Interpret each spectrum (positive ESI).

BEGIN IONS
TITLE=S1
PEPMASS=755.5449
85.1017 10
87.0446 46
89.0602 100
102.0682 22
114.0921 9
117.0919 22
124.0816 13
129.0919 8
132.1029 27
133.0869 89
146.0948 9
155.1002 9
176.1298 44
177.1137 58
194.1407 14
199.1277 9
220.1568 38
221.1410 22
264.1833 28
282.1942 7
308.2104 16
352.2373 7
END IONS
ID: By mass alone: 89.0602 C4H9O2+, 87.0446 C4H7O2+, 85.1017 C6H13+. Commonly read as 89.0602 (polyethylene glycol unit), though other structures fit. RT = 10.0 min

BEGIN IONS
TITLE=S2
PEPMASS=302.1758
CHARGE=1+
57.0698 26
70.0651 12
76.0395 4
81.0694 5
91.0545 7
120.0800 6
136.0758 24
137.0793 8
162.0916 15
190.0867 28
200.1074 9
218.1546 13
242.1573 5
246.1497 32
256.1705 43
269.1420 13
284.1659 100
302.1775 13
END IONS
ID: Composition C18H24NO3+; not identified further. RT = 10.0 min.
Peaks: 302.1775 C18H24NO3+ precursor; 269.1420 C17H19NO2+•; 256.1705 C17H22NO+ loss of CH2O2; 246.1497 C15H20NO2+ loss of C3H4O; 218.1546 C14H20NO+ loss of C4H4O2; 200.1074 C13H14NO+; 190.0867 C11H12NO2+; 162.0916 C10H12NO+; 136.0758 C8H10NO+; 120.0800 C8H10N+; 91.0545 C7H7+; 81.0694 C6H9+; 70.0651 C4H8N+; 57.0698 C4H9+

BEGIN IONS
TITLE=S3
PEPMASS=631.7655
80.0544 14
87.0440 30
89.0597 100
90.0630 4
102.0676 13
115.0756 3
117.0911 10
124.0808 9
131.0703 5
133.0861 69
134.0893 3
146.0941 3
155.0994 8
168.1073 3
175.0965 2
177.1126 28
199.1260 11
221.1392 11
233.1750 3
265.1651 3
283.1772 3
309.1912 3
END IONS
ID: By mass alone: 117.0911 C6H13O2+, 89.0597 C4H9O2+, 87.0440 C4H7O2+. Commonly read as 89.0597 (polyethylene glycol unit), though other structures fit. RT = 10.0 min

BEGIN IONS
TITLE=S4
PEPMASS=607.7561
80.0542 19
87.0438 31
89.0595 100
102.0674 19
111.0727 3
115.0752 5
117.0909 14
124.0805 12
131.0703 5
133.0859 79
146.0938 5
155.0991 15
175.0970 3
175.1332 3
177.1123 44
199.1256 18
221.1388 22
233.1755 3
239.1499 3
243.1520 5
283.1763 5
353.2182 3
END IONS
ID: By mass alone: 117.0909 C6H13O2+, 89.0595 C4H9O2+, 87.0438 C4H7O2+. Commonly read as 89.0595 (polyethylene glycol unit), though other structures fit. RT = 10.0 min

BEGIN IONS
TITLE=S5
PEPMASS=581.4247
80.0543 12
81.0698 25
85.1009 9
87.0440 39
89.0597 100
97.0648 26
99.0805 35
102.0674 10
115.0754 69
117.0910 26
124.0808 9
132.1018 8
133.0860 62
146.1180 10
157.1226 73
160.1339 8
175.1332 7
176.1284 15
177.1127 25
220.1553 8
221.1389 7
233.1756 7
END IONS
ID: Tentative composition C30H61O10+. This ion alone may not settle the call. RT = 10.1 min.
Peaks: 233.1756 C12H25O4+; 221.1389 C10H21O5+; 177.1127 C8H17O4+; 175.1332 C9H19O3+; 157.1226 C9H17O2+; 117.0910 C6H13O2+; 115.0754 C6H11O2+; 99.0805 C6H11O+; 97.0648 C6H9O+; 89.0597 C4H9O2+; 87.0440 C4H7O2+; 85.1009 C6H13+; 81.0698 C6H9+

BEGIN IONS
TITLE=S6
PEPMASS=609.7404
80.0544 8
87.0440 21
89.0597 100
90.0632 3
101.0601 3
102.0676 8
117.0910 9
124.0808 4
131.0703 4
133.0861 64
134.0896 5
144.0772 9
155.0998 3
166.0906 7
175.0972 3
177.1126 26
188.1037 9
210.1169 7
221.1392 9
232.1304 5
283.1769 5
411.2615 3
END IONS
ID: By mass alone: 144.0772 C5H10N3O2+, 117.0910 C6H13O2+, 89.0597 C4H9O2+, 87.0440 C4H7O2+. Commonly read as 89.0597 (polyethylene glycol unit), though other structures fit. RT = 10.1 min

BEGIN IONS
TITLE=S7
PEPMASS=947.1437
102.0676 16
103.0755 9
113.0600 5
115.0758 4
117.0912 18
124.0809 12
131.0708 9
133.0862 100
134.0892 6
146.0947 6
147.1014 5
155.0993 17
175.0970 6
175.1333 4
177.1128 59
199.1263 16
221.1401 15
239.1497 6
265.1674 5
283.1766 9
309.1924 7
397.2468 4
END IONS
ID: By mass alone: 147.1014 C7H15O3+, 131.0708 C6H11O3+, 117.0912 C6H13O2+, 113.0600 C6H9O2+, 103.0755 C5H11O2+. RT = 10.1 min

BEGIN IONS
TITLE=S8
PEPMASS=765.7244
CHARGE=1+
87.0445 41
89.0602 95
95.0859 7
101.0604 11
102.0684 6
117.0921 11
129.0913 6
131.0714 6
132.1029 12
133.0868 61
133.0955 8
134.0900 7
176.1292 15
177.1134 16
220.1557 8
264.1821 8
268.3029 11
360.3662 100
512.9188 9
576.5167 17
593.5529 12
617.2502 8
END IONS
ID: By mass alone: 129.0913 C7H13O2+, 101.0604 C5H9O2+, 95.0859 C7H11+, 89.0602 C4H9O2+, 87.0445 C4H7O2+. Commonly read as 89.0602 (polyethylene glycol unit), though other structures fit. RT = 10.1 min

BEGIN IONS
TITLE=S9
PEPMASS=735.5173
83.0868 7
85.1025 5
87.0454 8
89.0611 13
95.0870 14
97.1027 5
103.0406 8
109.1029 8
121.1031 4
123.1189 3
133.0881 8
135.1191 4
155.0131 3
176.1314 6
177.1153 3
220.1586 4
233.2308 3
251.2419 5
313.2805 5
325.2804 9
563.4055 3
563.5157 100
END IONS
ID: Likely formula C39H75O10P ([M+H]+, ion C39H76O10P+). Likely class: Glycerophospholipids. This scan alone may not settle the call. RT = 10.2 min.
Peaks: 563.5157 C33H72O4P+

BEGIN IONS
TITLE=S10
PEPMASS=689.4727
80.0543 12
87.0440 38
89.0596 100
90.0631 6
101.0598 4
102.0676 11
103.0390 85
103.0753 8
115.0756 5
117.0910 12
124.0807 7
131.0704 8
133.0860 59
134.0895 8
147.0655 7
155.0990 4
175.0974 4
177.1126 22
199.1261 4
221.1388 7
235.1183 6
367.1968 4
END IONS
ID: By mass alone: 147.0655 C6H11O4+, 131.0704 C6H11O3+, 117.0910 C6H13O2+, 115.0756 C6H11O2+, 103.0753 C5H11O2+, 103.0390 C4H7O3+, 89.0596 C4H9O2+, 87.0440 C4H7O2+. Commonly read as 89.0596 (polyethylene glycol unit), though other structures fit. RT = 10.2 min

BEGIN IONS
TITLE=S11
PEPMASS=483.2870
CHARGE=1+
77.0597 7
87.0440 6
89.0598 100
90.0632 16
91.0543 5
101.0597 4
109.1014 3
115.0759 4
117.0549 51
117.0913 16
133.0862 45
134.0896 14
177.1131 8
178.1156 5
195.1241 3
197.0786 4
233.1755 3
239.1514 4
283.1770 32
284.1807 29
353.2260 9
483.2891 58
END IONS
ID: By mass alone: 117.0913 C6H13O2+, 117.0549 C5H9O3+, 91.0543 C7H7+, 89.0598 C4H9O2+, 87.0440 C4H7O2+, 77.0597 C3H9O2+. Commonly read as 89.0598 (polyethylene glycol unit), though other structures fit. RT = 10.2 min

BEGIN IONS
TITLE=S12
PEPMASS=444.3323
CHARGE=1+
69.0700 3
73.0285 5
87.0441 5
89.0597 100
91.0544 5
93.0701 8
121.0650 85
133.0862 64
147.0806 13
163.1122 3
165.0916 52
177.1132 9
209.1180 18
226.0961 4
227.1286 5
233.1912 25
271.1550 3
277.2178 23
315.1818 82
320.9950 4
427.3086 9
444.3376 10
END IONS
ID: Likely CC(C)(C)CC(C)(C)c1ccc(OCCOCCOCCOCCOCCO)cc1 (C24H42O6, [M+NH4]+). RT = 10.3 min.
Possible structures for C24H42O6 [M+NH4]+ (probability): CC(C)(C)CC(C)(C)c1ccc(OCCOCCOCCOCCOCCO)cc1 (0.76); other (0.24)
Peaks: 227.1286 C12H19O4+; 209.1180 C12H17O3+; 165.0916 C10H13O2+; 147.0806 C10H11O+; 121.0650 C8H9O+; 93.0701 C7H9+; 91.0544 C7H7+; 87.0441 C4H7O2+; 73.0285 C3H5O2+

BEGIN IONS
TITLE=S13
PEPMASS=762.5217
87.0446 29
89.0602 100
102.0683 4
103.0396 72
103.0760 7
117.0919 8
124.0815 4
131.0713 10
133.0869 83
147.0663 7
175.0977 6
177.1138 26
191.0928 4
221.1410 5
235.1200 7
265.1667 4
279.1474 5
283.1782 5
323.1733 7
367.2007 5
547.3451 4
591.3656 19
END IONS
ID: Tentatively CCCCCCCCCCOCCOCCOCCOCCOCCOCCOCCOCCOCCOCCOCCOCCOCC(=O)O or a related isomer (C36H72O15, [M+NH4]+). RT = 10.4 min.
Possible structures for C36H72O15 [M+NH4]+ (probability): CCCCCCCCCCOCCOCCOCCOCCOCCOCCOCCOCCOCCOCCOCCOCCOCC(=O)O (0.60); other (0.40)
Peaks: 131.0713 C6H11O3+; 117.0919 C6H13O2+; 103.0760 C5H11O2+; 103.0396 C4H7O3+; 89.0602 C4H9O2+; 87.0446 C4H7O2+

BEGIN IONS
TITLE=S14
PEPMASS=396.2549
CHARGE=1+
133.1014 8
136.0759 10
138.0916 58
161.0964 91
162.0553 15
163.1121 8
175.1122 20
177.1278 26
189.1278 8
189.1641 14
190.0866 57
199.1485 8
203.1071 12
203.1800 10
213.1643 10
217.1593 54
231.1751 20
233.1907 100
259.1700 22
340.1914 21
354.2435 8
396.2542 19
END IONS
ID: Likely formula C25H33NO3 ([M+H]+, ion C25H34NO3+). RT = 10.5 min.
Peaks: 396.2542 C25H34NO3+ precursor; 354.2435 C23H32NO2+ loss of C2H2O; 340.1914 C21H26NO3+ loss of C4H8; 259.1700 C17H23O2+; 233.1907 C16H25O+; 231.1751 C16H23O+; 217.1593 C15H21O+; 213.1643 C16H21+; 203.1800 C15H23+; 203.1071 C13H15O2+; 199.1485 C15H19+; 190.0866 C11H12NO2+; 189.1641 C14H21+; 189.1278 C13H17O+; 177.1278 C12H17O+; 175.1122 C12H15O+; 163.1121 C11H15O+; 162.0553 C9H8NO2+; 161.0964 C11H13O+; 138.0916 C8H12NO+; 136.0759 C8H10NO+

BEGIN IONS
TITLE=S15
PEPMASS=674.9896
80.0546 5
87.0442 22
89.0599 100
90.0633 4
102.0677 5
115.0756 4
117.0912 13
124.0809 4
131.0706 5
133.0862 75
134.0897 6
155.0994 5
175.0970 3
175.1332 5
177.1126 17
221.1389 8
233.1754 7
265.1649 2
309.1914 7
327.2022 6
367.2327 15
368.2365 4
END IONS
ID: By mass alone: 131.0706 C6H11O3+, 117.0912 C6H13O2+, 89.0599 C4H9O2+, 87.0442 C4H7O2+. Commonly read as 89.0599 (polyethylene glycol unit), though other structures fit. RT = 10.6 min

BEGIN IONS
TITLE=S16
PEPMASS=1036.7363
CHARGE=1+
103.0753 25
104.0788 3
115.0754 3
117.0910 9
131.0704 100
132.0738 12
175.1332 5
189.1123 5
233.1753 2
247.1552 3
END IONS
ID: By mass alone: 131.0704 C6H11O3+, 117.0910 C6H13O2+, 103.0753 C5H11O2+. RT = 10.6 min

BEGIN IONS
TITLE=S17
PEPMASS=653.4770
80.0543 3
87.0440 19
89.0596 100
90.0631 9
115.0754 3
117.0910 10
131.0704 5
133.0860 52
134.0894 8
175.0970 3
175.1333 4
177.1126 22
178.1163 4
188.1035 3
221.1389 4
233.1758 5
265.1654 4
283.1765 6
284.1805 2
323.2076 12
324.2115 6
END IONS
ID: By mass alone: 117.0910 C6H13O2+, 89.0596 C4H9O2+, 87.0440 C4H7O2+. Commonly read as 89.0596 (polyethylene glycol unit), though other structures fit. RT = 10.6 min

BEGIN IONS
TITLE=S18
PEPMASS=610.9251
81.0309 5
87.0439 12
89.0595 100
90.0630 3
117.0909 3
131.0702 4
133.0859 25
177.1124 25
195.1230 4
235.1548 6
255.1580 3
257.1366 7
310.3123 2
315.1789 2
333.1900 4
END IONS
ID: By mass alone: 89.0595 C4H9O2+, 87.0439 C4H7O2+. Commonly read as 89.0595 (polyethylene glycol unit), though other structures fit. RT = 10.7 min

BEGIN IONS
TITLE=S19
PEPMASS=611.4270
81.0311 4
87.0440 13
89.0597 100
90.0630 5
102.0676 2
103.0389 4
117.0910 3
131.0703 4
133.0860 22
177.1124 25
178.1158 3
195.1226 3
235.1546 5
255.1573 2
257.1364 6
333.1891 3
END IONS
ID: By mass alone: 89.0597 C4H9O2+, 87.0440 C4H7O2+. Commonly read as 89.0597 (polyethylene glycol unit), though other structures fit. RT = 10.7 min

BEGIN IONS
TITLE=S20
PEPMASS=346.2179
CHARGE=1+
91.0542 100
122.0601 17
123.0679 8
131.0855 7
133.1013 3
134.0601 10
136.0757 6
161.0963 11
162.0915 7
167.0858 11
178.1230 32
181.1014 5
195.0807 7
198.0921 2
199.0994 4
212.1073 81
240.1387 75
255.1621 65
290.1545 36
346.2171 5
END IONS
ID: Neutral losses: C4H8 to 290.1545. Ranked ion formulas (unconfirmed): C24H28NO+ (100% of fragment height). The first would be C24H27NO as [M+H]+. Under C24H28NO+: assigned ions: 290.1545 C20H20NO+, 240.1387 C16H18NO+, 212.1073 C14H14NO+, 195.0807 C14H11O+, 181.1014 C14H13+, 178.1230 C11H16NO+, 167.0858 C13H11+, 162.0915 C10H12NO+, 161.0963 C11H13O+, 136.0757 C8H10NO+, 134.0601 C8H8NO+, 131.0855 C10H11+, 122.0601 C7H8NO+, 91.0542 C7H7+. RT = 10.8 min

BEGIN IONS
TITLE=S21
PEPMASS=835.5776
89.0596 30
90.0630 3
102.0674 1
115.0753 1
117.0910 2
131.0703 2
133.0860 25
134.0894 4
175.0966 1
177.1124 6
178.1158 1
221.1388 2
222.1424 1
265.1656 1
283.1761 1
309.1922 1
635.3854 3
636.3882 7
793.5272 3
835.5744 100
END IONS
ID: By mass alone: 131.0703 C6H11O3+, 117.0910 C6H13O2+, 89.0596 C4H9O2+. Commonly read as 89.0596 (polyethylene glycol unit), though other structures fit. RT = 11.0 min

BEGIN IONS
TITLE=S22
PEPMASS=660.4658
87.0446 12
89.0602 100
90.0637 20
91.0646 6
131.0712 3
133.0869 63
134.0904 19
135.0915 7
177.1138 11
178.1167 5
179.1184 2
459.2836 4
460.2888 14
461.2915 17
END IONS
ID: By mass alone: 89.0602 C4H9O2+, 87.0446 C4H7O2+. Commonly read as 89.0602 (polyethylene glycol unit), though other structures fit. RT = 11.1 min

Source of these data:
Organism: Escherichia coli
MS platform: Orbitrap ID-X
Method: Orbitrap ID-X LC-MS/MS
Extract: XAD resin
Medium: M20
Title: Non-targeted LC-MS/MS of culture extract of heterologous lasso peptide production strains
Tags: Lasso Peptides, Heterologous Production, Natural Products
